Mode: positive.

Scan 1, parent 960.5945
73.029 20
73.065 34
87.044 263 C4H7O2+
89.060 999 C4H9O2+ from *CCOCCO
107.070 23
117.091 30
131.070 64 C6H11O3+
133.086 554
175.097 39
177.112 131 C8H17O4+ from *CCOCCOCCOCCO
447.347 31
Result: [M+NH4]+ of C42H86O22, probably OCCOCCOCCOCCOCCOCCOCCOCCOCCOCCOCCOCCOCCOCCOCCOCCOCCOCCOCCOCCOCCO. Likely class: Organooxygen compounds. Confidence 0.77. Observed at 148 s.
Ranked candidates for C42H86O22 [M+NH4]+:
- OCCOCCOCCOCCOCCOCCOCCOCCOCCOCCOCCOCCOCCOCCOCCOCCOCCOCCOCCOCCOCCO 0.77
- other 0.23

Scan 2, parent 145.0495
55.018 54 C3H3O+ (C3H6O3 lost)
57.034 56 C3H5O+ (C3H4O3 lost)
69.034 108 C4H5O+ (C2H4O3 lost)
71.049 288 C4H7O+ (C2H2O3 lost)
81.015 87
81.034 116 C5H5O+ (CH2O2 + H2O lost)
84.960 214
85.029 199 C4H5O2+ (C2H4O2 lost)
97.028 172 C5H5O2+ (CH4O2 lost)
99.044 999 C5H7O2+ (CH2O2 lost)
121.966 276
122.019 381
127.039 300 C6H7O3+ (H2O lost)
145.050 244 C6H9O4+ (precursor)
Result: Best ion formula, uncertain: C6H9O4+. Confidence 0.88. Observed at 157 s.

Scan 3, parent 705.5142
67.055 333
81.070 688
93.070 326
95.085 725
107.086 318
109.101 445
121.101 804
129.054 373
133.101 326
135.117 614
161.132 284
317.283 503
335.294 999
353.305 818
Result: Tentative formulas, best first: C38H73O11+ (100% of fragment height). If right, neutral C38H72O11, [M+H]+. If C38H73O11+: fragment formulas: 353.305 C22H41O3+, 335.294 C22H39O2+, 317.283 C22H37O+, 161.132 C12H17+, 135.117 C10H15+, 129.054 C6H9O3+, 121.101 C9H13+, 109.101 C8H13+, 107.086 C8H11+, 95.085 C7H11+, 93.070 C7H9+, 81.070 C6H9+, 67.055 C5H7+. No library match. Observed at 180 s.

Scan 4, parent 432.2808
87.044 58 C4H7O2+
89.060 999 C4H9O2+ from *CCOCCO
131.070 21
133.086 629
177.112 153 C8H17O4+ from *CCOCCOCCOCCO
221.139 24
415.254 110 C18H39O10+ (NH3 lost)
Result: [M+NH4]+ of C18H38O10, probably Nonaethylene glycol, OCCOCCOCCOCCOCCOCCOCCOCCOCCO. Likely class: Organooxygen compounds. Confidence 0.88. Observed at 161 s.
Ranked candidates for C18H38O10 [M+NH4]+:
- Nonaethylene glycol, OCCOCCOCCOCCOCCOCCOCCOCCOCCO 0.88
- other 0.12

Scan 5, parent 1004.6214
73.029 24
73.065 39
87.044 280 C4H7O2+
89.060 999 C4H9O2+ from *CCOCCO
107.070 20
113.060 24
117.091 34
131.070 63 C6H11O3+
133.086 568
175.097 36
177.112 127 C8H17O4+ from *CCOCCOCCOCCO
447.347 36
Result: [M+NH4]+ of C44H90O23, probably OCCOCCOCCOCCOCCOCCOCCOCCOCCOCCOCCOCCOCCOCCOCCOCCOCCOCCOCCOCCOCCOCCO. Likely class: Organooxygen compounds. Confidence 0.75. Observed at 149 s.
Ranked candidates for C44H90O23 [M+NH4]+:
- OCCOCCOCCOCCOCCOCCOCCOCCOCCOCCOCCOCCOCCOCCOCCOCCOCCOCCOCCOCCOCCOCCO 0.75
- other 0.25

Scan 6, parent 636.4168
73.065 292 C4H9O+
86.097 31
87.044 149 C4H7O2+
89.060 999 C4H9O2+
90.063 38
104.107 85
117.091 325 C6H13O2+
131.070 43 C6H11O3+
133.086 521
134.089 31
161.117 77 C8H17O3+
177.112 137 C8H17O4+
184.073 76
447.347 33
Result: [M+NH4]+ of C28H58O14; best candidate, uncertain: CCOCCOCCOCCOCCOCCOCCOCCOCCOCCOCCOCCOCCOCCO. Likely class: Organooxygen compounds. Confidence 0.67. Observed at 149 s.
Ranked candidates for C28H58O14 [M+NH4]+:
- CCOCCOCCOCCOCCOCCOCCOCCOCCOCCOCCOCCOCCOCCO 0.67
- other 0.33

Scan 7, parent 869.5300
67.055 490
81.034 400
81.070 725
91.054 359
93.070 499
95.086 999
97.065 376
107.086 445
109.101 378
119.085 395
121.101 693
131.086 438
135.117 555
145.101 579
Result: By mass alone: 145.101 C11H13+, 135.117 C10H15+, 131.086 C10H11+, 121.101 C9H13+, 119.085 C9H11+, 109.101 C8H13+, 107.086 C8H11+, 97.065 C6H9O+, 95.086 C7H11+, 93.070 C7H9+, 91.054 C7H7+, 81.070 C6H9+, 81.034 C5H5O+, 67.055 C5H7+. Possible markers: 91.054 (benzyl or tropylium). Formula: undetermined. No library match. Observed at 179 s.

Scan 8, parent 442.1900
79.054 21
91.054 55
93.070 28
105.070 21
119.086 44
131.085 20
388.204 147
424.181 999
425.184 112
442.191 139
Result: Neutral losses: H2O to 424.181. By mass alone: 91.054 C7H7+. Tentative formulas, best first: C23H34Cl2NO3+ (86% of fragment height). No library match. Observed at 163 s.

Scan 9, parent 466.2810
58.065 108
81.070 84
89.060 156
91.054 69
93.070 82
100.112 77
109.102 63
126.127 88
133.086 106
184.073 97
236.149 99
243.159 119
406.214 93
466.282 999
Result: Tentative formulas, best first: C25H40NO7+ (95% of fragment height). If C25H40NO7+: fragment formulas: 243.159 C13H23O4+, 236.149 C10H22NO5+, 109.102 C8H13+, 93.070 C7H9+, 91.054 C7H7+, 81.070 C6H9+. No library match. Observed at 171 s.

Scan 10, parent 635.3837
73.065 26
87.044 154 C4H7O2+
89.060 999 C4H9O2+ from *CCOCCO
107.070 23
131.070 37
133.086 520
177.112 102 C8H17O4+ from *CCOCCOCCOCCO
447.347 30
Result: [M+H]+ of C28H58O15, probably HO-PEG14-OH, OCCOCCOCCOCCOCCOCCOCCOCCOCCOCCOCCOCCOCCOCCO. Likely class: Organooxygen compounds. Confidence 0.83. Observed at 143 s.
Ranked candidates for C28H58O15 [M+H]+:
- HO-PEG14-OH, OCCOCCOCCOCCOCCOCCOCCOCCOCCOCCOCCOCCOCCOCCO 0.83
- other 0.17

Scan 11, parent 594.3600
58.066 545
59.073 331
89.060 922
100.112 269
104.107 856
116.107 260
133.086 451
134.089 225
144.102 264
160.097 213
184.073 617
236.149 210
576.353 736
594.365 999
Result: Tentative formulas, best first: C30H53NNaO9+ (93% of fragment height). If right, neutral C30H53NO9, [M+Na]+. If C30H53NNaO9+: main product ions: 576.353 C30H51NNaO8+, 236.149 C10H22NO5+, 184.073 C10H11NNaO+, 160.097 C7H14NO3+, 144.102 C7H14NO2+, 116.107 C6H14NO+, 104.107 C5H14NO+, 100.112 C6H14N+, 89.060 C4H9O2+, 58.066 C3H8N+. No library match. Observed at 174 s.

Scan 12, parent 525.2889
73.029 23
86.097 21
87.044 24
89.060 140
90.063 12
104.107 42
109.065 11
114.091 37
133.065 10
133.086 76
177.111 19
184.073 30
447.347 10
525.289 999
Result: By mass alone: 114.091 C6H12NO+, 109.065 C7H9O+, 104.107 C5H14NO+, 89.060 C4H9O2+, 87.044 C4H7O2+, 86.097 C5H12N+, 73.029 C3H5O2+. Possible markers: 104.107 (choline), 89.060 (polyethylene glycol unit). Formula: undetermined. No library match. Observed at 154 s.

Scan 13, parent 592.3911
73.065 532 C4H9O+
87.044 113 C4H7O2+
89.060 999 C4H9O2+
90.063 31
117.091 588 C6H13O2+
131.070 34
133.086 507
134.089 25
161.117 139 C8H17O3+
177.112 125 C8H17O4+
184.073 24
447.347 25
Result: [M+NH4]+ of C26H54O13; best candidate, uncertain: CCOCCOCCOCCOCCOCCOCCOCCOCCOCCOCCOCCOCCO. Likely class: Organooxygen compounds. Confidence 0.62. Observed at 146 s.
Ranked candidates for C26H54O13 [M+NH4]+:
- CCOCCOCCOCCOCCOCCOCCOCCOCCOCCOCCOCCOCCO 0.62
- other 0.38

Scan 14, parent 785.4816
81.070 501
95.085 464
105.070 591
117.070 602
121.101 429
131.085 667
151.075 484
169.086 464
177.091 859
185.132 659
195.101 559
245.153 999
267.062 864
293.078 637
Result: By mass alone: 131.085 C10H11+, 121.101 C9H13+, 117.070 C9H9+, 105.070 C8H9+, 95.085 C7H11+, 81.070 C6H9+. Formula: undetermined. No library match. Observed at 169 s.

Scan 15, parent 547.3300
73.065 21
86.097 29
87.044 116 C4H7O2+
89.060 999 C4H9O2+ from *CCOCCO
104.107 93
107.070 23
131.070 33
133.086 534
177.112 107 C8H17O4+ from *CCOCCOCCOCCO
184.073 129 C9H12O4+•
236.149 27
447.348 32
Result: [M+H]+ of C24H50O13, probably dodecaethylene glycol, OCCOCCOCCOCCOCCOCCOCCOCCOCCOCCOCCOCCO. Likely class: Organooxygen compounds. Confidence 0.83. Observed at 163 s.
Ranked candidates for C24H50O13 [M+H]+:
- dodecaethylene glycol, OCCOCCOCCOCCOCCOCCOCCOCCOCCOCCOCCOCCO 0.83
- other 0.17

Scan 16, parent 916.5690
73.065 28
87.044 238 C4H7O2+
89.060 999 C4H9O2+ from *CCOCCO
117.091 27
131.070 59 C6H11O3+
133.086 548
175.097 38
177.112 130 C8H17O4+ from *CCOCCOCCOCCO
Result: [M+NH4]+ of C40H82O21, probably OCCOCCOCCOCCOCCOCCOCCOCCOCCOCCOCCOCCOCCOCCOCCOCCOCCOCCOCCOCCO. Likely class: Organooxygen compounds. Confidence 0.77. Observed at 146 s.
Ranked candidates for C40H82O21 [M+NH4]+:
- OCCOCCOCCOCCOCCOCCOCCOCCOCCOCCOCCOCCOCCOCCOCCOCCOCCOCCOCCOCCO 0.77
- other 0.23

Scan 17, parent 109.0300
53.039 122 C4H5+ (C2O2 lost)
67.055 74
72.937 21
77.999 60
79.054 24
81.034 999 C5H5O+ (CO lost)
81.070 47
82.037 31
86.006 103
87.004 797
96.009 85
109.028 336 C6H5O2+ (precursor)
Result: Likely formula C6H4O2 ([M+H]+, ion C6H5O2+). Confidence 0.80. Observed at 161 s.
Ranked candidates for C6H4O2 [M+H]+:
- 1,4-benzoquinone, O=C1C=CC(=O)C=C1 0.30
- 1,2-Benzoquinone, O=C1C=CC=CC1=O 0.07
- 7-oxabicyclo[2.2.1]hepta-3,5-dien-2-one, O=C1C=C2C=CC1O2 0.04
- other 0.59

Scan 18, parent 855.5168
73.065 27
87.044 260 C4H7O2+
89.060 999 C4H9O2+
117.091 30
131.070 57 C6H11O3+
133.086 552
175.097 29
177.112 106 C8H17O4+
447.347 27
Result: Best ion formula, uncertain: C38H79O20+. Confidence 0.54. Observed at 144 s.
Ranked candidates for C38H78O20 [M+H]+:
- OCCOCCOCCOCCOCCOCCOCCOCCOCCOCCOCCOCCOCCOCCOCCOCCOCCOCCOCCO 0.39
- other 0.61

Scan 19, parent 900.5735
73.065 32
87.044 273 C4H7O2+
89.060 999 C4H9O2+
90.063 51
107.070 24
117.091 32
131.070 56 C6H11O3+
133.086 532
134.089 39
175.097 31
177.112 105 C8H17O4+
447.347 40
Result: Best ion formula, uncertain: C40H86NO20+. Confidence 0.51. Observed at 144 s.

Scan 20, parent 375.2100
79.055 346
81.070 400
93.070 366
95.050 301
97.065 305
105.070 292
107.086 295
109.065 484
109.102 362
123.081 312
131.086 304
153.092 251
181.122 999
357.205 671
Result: By mass alone: 153.092 C9H13O2+, 131.086 C10H11+, 123.081 C8H11O+, 109.102 C8H13+, 109.065 C7H9O+, 107.086 C8H11+, 105.070 C8H9+, 97.065 C6H9O+, 95.050 C6H7O+, 93.070 C7H9+, 81.070 C6H9+, 79.055 C6H7+. Formula: undetermined. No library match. Observed at 174 s.

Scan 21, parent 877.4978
87.044 106 C4H7O2+
89.060 691 C4H9O2+
90.063 102
133.086 224
134.090 63
184.073 90 C9H12O4+•
283.263 74 C18H35O2+
461.727 63
568.788 78
877.499 999 C38H78NaO20+ (precursor)
Result: [M+Na]+ of C38H78O20; best candidate, uncertain: OCCOCCOCCOCCOCCOCCOCCOCCOCCOCCOCCOCCOCCOCCOCCOCCOCCOCCOCCO. Likely class: Organooxygen compounds. Another ion of the same compound would help confirm this. Confidence 0.68. Observed at 144 s.

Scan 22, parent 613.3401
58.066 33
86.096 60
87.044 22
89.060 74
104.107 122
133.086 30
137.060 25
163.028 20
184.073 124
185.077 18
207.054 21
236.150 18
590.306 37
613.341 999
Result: By mass alone: 104.107 C5H14NO+, 89.060 C4H9O2+, 87.044 C4H7O2+, 86.096 C5H12N+, 58.066 C3H8N+. Possible markers: 104.107 (choline), 89.060 (polyethylene glycol unit). Formula: undetermined. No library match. Observed at 152 s.

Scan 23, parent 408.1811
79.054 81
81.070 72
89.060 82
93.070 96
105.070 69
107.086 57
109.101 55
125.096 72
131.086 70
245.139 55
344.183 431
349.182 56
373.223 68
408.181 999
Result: By mass alone: 131.086 C10H11+, 125.096 C8H13O+, 109.101 C8H13+, 107.086 C8H11+, 105.070 C8H9+, 93.070 C7H9+, 89.060 C4H9O2+, 81.070 C6H9+, 79.054 C6H7+. Possible markers: 89.060 (polyethylene glycol unit). Tentative formulas, best first: C19H31NNaO5S+ (95% of fragment height). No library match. Observed at 174 s.

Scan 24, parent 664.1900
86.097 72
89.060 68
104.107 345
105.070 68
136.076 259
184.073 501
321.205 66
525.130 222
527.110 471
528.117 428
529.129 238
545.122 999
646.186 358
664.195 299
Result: By mass alone: 136.076 C8H10NO+, 105.070 C8H9+, 104.107 C5H14NO+, 89.060 C4H9O2+, 86.097 C5H12N+. Possible markers: 136.076 (tyrosine immonium), 104.107 (choline). Formula: undetermined. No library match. Observed at 178 s.

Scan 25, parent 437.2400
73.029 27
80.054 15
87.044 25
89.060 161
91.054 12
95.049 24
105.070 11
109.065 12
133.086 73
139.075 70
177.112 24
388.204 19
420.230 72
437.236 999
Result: By mass alone: 109.065 C7H9O+, 105.070 C8H9+, 95.049 C6H7O+, 91.054 C7H7+, 89.060 C4H9O2+, 87.044 C4H7O2+, 73.029 C3H5O2+. Possible markers: 89.060 (polyethylene glycol unit). Formula: undetermined. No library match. Observed at 159 s.

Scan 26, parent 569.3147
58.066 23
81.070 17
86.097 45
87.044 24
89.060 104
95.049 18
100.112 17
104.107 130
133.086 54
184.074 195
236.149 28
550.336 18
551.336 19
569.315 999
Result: By mass alone: 104.107 C5H14NO+, 100.112 C6H14N+, 95.049 C6H7O+, 89.060 C4H9O2+, 87.044 C4H7O2+, 86.097 C5H12N+, 81.070 C6H9+, 58.066 C3H8N+. Possible markers: 104.107 (choline), 89.060 (polyethylene glycol unit). Formula: undetermined. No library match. Observed at 158 s.

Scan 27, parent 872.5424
73.065 30
87.044 232 C4H7O2+
89.060 999 C4H9O2+ from *CCOCCO
117.091 23
131.070 56 C6H11O3+
133.086 553
175.097 36
177.112 126 C8H17O4+ from *CCOCCOCCOCCO
Result: [M+NH4]+ of C38H78O20, probably OCCOCCOCCOCCOCCOCCOCCOCCOCCOCCOCCOCCOCCOCCOCCOCCOCCOCCOCCO. Likely class: Organooxygen compounds. Confidence 0.73. Observed at 143 s.
Ranked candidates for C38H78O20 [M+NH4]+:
- OCCOCCOCCOCCOCCOCCOCCOCCOCCOCCOCCOCCOCCOCCOCCOCCOCCOCCOCCO 0.73
- other 0.27

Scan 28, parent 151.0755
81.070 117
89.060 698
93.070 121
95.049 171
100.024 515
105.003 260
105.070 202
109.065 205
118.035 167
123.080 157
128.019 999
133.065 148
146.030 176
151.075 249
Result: Likely formula C9H10O2 ([M+H]+, ion C9H11O2+). Some main peaks are unassigned, so the spectrum may be mixed. Observed at 161 s.

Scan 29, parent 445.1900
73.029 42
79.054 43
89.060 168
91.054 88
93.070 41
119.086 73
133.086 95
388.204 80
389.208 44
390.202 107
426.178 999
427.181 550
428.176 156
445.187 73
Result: Neutral losses: H2O to 427.181. By mass alone: 119.086 C9H11+, 91.054 C7H7+, 89.060 C4H9O2+. Possible markers: 89.060 (polyethylene glycol unit). Formula: undetermined. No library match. Observed at 163 s.

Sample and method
Source given for the study: environmental samples
Mass spectrometer: Q Exactive
Preparation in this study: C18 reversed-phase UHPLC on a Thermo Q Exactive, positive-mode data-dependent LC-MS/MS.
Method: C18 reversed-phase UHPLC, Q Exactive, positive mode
Project: EMP 500 Metabolomics
Repository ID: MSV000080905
